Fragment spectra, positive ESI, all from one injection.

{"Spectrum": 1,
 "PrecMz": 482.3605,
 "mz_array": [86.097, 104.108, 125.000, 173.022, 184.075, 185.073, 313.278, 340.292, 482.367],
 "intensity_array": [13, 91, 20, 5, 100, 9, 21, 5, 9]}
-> Ion formula C24H53NO6P+; adduct and structure open. This scan alone may not settle the call. RT 6.8 min.

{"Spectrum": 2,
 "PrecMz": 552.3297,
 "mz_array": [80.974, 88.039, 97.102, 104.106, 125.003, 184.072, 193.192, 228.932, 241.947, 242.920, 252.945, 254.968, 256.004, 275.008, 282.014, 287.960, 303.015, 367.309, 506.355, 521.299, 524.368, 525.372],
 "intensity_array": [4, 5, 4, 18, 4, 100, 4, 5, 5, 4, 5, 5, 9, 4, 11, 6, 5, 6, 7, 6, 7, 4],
 "label": ["H2O3P+", "C3H6NO2+", "", "C5H14NO+", "", "", "", "", "", "", "", "", "", "", "", "", "", "", "", "", "", ""]}
-> Likely formula C26H50NO9P ([M+H]+, ion C26H51NO9P+). RT 7.4 min.

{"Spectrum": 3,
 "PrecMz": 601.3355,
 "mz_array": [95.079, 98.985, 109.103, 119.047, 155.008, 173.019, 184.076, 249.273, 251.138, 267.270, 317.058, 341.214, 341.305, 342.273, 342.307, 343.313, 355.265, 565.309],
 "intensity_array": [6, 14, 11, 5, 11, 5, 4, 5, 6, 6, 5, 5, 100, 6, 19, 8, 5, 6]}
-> Ion formula C27H54O12P+; adduct and structure open. This scan alone may not settle the call. RT 7.1 min.

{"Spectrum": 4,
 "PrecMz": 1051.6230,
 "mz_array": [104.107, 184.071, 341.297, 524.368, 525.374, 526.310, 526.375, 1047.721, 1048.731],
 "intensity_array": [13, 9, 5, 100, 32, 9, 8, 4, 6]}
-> Best ion formula, uncertain: C48H97N2O18P2+. This scan alone may not settle the call. Much of the strong signal is not assigned to this ion. RT 7.4 min.

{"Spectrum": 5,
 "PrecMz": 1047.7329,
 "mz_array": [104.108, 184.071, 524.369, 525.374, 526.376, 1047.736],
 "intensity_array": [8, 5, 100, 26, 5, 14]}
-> Ion formula C52H109N2O14P2+; adduct and structure open. Much of the strong signal is not assigned to this ion. RT 7.4 min.

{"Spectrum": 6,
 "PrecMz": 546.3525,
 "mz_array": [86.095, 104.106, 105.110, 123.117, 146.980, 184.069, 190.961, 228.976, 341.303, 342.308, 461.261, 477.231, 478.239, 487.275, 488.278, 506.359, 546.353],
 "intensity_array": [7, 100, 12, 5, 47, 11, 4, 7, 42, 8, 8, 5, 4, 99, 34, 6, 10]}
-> A weak lead: LPC 18:0, C26H54NO7P, [M+Na]+. RT 7.4 min.

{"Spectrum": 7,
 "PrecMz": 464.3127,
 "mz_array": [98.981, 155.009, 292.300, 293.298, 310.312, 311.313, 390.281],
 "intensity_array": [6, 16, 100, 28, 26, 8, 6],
 "label": ["", "C3H8O5P+", "C20H38N+", "", "", "", ""]}
-> Probably LPE O-18:2, C23H46NO6P, as [M+H]+. This scan alone may not settle the call. RT 6.9 min.

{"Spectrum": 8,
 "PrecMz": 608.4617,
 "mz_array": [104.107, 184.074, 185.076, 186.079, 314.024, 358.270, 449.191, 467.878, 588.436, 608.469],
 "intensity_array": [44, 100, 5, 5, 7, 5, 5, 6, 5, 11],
 "label": ["C5H14NO+", "", "", "", "", "", "", "", "", "C32H67NO7P+ (precursor)"]}
-> Probably LPC 24:0, C32H66NO7P, as [M+H]+. RT 6.9 min.

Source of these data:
Organism or sample type: Mus musculus
Mass spectrometer: maXis
Run details: health: healthy; background: antibiotic treated (ampicillin, vancomycin, neomycin, metronidazole); extract: methanol-water (7:3); treatment: vehicle gavage; method: C18 reverse phase, ESI positive, maXis Impact HD; material: esophagus
Study: Antibiotic Mice All Tissue
